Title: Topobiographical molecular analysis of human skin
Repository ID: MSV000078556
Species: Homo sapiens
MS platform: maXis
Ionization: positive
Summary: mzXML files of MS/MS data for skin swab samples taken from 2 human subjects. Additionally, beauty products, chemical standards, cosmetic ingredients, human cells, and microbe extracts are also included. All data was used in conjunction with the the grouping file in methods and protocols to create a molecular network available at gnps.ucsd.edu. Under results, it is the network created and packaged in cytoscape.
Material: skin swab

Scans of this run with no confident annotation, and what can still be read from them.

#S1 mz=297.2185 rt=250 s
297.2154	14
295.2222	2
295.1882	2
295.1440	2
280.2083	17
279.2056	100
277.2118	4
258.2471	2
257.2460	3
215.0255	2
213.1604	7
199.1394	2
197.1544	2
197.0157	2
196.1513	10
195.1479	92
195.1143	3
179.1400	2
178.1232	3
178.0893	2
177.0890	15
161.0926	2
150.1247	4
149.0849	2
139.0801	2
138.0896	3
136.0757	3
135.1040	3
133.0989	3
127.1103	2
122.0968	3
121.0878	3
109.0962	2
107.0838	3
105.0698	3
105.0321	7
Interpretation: Ion C16H29N2O3+, likely [M+H]+ of C16H28N2O3; structure open. Confidence 0.74.
Annotated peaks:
  105.0321 = C7H5O+
  195.1479 = C11H19N2O+
  279.2056 = C16H27N2O2+
  297.2154 = precursor

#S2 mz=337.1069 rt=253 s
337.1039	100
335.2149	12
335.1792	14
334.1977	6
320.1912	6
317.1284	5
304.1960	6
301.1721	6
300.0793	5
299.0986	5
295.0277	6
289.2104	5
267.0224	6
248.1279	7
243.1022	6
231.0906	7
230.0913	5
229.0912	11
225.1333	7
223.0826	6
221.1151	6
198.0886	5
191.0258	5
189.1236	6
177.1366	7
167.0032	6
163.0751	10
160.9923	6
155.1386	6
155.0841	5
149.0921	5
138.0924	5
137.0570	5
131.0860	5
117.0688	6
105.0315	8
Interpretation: Best ion formula, uncertain: C18H18NaO5+. This ion alone may not settle the call.

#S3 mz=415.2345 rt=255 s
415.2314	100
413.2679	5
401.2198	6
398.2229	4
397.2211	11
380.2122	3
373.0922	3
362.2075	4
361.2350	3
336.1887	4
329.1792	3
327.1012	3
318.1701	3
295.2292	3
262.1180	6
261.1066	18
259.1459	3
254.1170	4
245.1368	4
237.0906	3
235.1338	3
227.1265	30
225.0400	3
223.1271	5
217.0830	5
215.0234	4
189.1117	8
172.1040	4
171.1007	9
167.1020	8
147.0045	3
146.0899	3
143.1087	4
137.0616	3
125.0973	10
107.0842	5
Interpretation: Best ion formula, uncertain: C21H35O8+. This ion alone may not settle the call.

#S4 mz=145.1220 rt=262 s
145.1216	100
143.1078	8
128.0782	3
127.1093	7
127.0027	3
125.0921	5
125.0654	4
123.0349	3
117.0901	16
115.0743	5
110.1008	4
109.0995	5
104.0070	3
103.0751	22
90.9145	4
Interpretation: Best ion formula, uncertain: C8H17O2+. Confidence 0.69.
Annotated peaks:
  103.0751 = C5H11O2+
  109.0995 = C8H13+
  115.0743 = C6H11O2+
  117.0901 = C6H13O2+
  127.1093 = C8H15O+
  145.1216 = precursor
Ranked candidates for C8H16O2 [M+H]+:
  ethyl hexanoate, CCCCCC(=O)OCC (14%)
  Methyl heptanoate, CCCCCCC(=O)OC (7%)
  something else (79%)

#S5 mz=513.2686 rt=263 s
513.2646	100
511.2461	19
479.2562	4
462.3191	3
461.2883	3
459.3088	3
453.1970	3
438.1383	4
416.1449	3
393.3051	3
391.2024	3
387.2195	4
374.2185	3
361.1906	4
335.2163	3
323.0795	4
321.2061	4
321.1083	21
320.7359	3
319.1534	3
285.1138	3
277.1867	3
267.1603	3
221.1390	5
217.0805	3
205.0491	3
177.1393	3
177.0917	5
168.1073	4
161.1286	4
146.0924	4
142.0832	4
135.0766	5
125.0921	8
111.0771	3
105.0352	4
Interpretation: Best ion formula, uncertain: C24H42NaO10+. This ion alone may not settle the call.

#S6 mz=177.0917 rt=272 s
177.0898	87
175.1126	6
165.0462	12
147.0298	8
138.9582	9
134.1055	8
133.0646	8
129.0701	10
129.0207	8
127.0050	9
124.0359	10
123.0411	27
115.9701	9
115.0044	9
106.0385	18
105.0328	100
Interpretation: Best ion formula, uncertain: C11H13O2+. This scan alone may not settle the call. Confidence 0.76.
Annotated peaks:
  105.0328 = C7H5O+
  129.0701 = C10H9+
  133.0646 = C9H9O+
  177.0898 = precursor

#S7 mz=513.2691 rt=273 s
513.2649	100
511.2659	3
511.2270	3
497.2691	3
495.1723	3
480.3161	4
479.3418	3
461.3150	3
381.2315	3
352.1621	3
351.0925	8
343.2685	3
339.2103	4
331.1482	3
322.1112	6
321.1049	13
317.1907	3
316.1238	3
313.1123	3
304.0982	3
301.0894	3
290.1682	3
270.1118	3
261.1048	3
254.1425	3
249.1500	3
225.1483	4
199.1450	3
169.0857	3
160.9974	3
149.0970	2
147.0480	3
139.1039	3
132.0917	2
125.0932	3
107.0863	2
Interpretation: Best ion formula, uncertain: C24H42NaO10+. This ion alone may not settle the call.

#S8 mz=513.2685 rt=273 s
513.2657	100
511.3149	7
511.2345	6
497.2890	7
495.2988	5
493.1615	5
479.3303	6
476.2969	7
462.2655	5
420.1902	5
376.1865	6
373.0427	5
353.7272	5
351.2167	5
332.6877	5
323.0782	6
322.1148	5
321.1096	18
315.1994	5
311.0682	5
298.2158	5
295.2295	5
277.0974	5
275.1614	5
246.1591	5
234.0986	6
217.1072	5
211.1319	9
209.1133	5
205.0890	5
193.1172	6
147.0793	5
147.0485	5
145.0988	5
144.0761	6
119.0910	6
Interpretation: Best ion formula, uncertain: C24H42NaO10+. This ion alone may not settle the call.

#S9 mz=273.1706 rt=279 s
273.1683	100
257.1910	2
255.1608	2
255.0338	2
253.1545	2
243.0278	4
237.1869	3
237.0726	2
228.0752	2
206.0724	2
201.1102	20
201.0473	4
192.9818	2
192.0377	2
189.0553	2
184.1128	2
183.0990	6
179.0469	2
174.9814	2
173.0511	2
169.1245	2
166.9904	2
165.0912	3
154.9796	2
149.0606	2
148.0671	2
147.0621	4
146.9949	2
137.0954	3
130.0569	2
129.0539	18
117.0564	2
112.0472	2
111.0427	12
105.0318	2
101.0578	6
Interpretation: Best ion formula, uncertain: C14H25O5+. Confidence 0.78.
Annotated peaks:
  101.0578 = C5H9O2+
  105.0318 = C7H5O+
  111.0427 = C6H7O2+
  129.0539 = C6H9O3+
  137.0954 = C9H13O+
  149.0606 = C9H9O2+
  183.0990 = C10H15O3+
  201.1102 = C10H17O4+
  273.1683 = precursor

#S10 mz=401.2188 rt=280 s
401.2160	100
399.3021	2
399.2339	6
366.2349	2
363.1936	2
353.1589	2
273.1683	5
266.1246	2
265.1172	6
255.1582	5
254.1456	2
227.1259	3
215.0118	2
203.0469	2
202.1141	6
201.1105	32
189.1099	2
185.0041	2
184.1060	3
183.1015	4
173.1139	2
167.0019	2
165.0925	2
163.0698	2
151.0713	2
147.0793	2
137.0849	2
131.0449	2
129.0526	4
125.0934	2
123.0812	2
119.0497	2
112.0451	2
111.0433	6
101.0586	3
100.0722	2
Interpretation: Best ion formula, uncertain: C20H33O8+. Confidence 0.64.
Annotated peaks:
  101.0586 = C5H9O2+
  111.0433 = C6H7O2+
  119.0497 = C8H7O+
  123.0812 = C8H11O+
  129.0526 = C6H9O3+
  147.0793 = C10H11O+
  183.1015 = C10H15O3+
  189.1099 = C9H17O4+
  201.1105 = C10H17O4+
  227.1259 = C12H19O4+
  255.1582 = C14H23O4+
  273.1683 = C14H25O5+
  353.1589 = C18H25O7+
  401.2160 = precursor

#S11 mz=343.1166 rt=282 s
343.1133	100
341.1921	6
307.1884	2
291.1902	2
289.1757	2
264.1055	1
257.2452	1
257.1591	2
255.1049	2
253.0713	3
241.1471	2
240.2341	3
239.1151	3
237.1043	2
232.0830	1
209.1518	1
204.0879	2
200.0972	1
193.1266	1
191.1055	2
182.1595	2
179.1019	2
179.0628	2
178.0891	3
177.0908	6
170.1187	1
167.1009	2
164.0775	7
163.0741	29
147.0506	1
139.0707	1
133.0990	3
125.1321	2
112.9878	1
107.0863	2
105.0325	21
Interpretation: Tentatively Scutellarein tetramethyl ether, COc1ccc(-c2cc(=O)c3c(OC)c(OC)c(OC)cc3o2)cc1 or a related isomer (C19H18O6, [M+H]+). This scan alone may not settle the call. Confidence 0.51.
Annotated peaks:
  105.0325 = C7H5O+
  107.0863 = C8H11+
  112.9878 = C4HO4+
  133.0990 = C10H13+
  163.0741 = C10H11O2+
  177.0908 = C11H13O2+
  191.1055 = C12H15O2+
  253.0713 = C12H13O6+
  343.1133 = precursor
Ranked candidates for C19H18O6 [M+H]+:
  Scutellarein tetramethyl ether, COc1ccc(-c2cc(=O)c3c(OC)c(OC)c(OC)cc3o2)cc1 (21%)
  6-Demethoxytangeretin, COc1ccc(-c2cc(=O)c3c(OC)cc(OC)c(OC)c3o2)cc1 (8%)
  6,7,8-trimethoxy-2-(4-methoxyphenyl)chromen-4-one, COc1ccc(-c2cc(=O)c3cc(OC)c(OC)c(OC)c3o2)cc1 (4%)
  something else (67%)

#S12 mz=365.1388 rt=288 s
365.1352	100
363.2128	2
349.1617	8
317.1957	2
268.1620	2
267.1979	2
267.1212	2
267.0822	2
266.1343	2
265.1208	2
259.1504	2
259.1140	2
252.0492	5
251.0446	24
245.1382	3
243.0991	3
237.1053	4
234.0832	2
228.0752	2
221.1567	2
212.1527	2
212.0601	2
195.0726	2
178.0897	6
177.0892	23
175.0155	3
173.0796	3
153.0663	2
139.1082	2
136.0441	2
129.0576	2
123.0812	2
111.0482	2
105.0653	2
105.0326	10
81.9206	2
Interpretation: Tentatively Di(propylene glycol) dibenzoate, CC(COCC(C)OC(=O)c1ccccc1)OC(=O)c1ccccc1 or a related isomer (C20H22O5, [M+Na]+). This ion alone may not settle the call. Confidence 0.60.
Annotated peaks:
  105.0326 = C7H5O+
  123.0812 = C8H11O+
  173.0796 = C8H13O4+
  365.1352 = precursor

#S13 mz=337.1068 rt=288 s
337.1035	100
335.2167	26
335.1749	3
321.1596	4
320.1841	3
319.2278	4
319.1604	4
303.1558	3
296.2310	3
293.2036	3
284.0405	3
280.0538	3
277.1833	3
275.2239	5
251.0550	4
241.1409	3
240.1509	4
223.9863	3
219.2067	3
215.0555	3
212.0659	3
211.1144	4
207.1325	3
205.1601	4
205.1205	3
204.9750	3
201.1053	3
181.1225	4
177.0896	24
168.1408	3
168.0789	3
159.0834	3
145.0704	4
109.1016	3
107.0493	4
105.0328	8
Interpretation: Best ion formula, uncertain: C18H18NaO5+. This ion alone may not settle the call.

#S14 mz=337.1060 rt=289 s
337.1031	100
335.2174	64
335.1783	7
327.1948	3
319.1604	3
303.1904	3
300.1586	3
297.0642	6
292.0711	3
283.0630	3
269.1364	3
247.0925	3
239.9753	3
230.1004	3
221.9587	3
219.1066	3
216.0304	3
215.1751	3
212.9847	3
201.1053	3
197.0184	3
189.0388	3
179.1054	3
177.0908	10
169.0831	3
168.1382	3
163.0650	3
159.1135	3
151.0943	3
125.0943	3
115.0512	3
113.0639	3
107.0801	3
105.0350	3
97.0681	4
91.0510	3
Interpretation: Best ion formula, uncertain: C18H18NaO5+. This ion alone may not settle the call.

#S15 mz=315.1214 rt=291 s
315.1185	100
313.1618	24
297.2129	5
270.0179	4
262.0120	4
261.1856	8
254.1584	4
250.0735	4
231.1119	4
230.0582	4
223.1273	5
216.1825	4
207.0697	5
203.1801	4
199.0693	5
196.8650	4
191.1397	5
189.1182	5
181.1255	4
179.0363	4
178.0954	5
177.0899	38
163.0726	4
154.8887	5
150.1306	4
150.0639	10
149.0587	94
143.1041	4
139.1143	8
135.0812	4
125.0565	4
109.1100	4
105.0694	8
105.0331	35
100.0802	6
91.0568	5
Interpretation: [M+H]+ of C18H18O5; best candidate, uncertain: Diethylene glycol dibenzoate, O=C(OCCOCCOC(=O)c1ccccc1)c1ccccc1. Confidence 0.63.
Annotated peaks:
  105.0331 = C7H5O+
  105.0694 = C8H9+
  135.0812 = C9H11O+
  149.0587 = C9H9O2+
  163.0726 = C10H11O2+
  177.0899 = C11H13O2+
  315.1185 = precursor
Ranked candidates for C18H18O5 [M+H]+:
  Diethylene glycol dibenzoate, O=C(OCCOCCOC(=O)c1ccccc1)c1ccccc1 (63%)
  something else (37%)
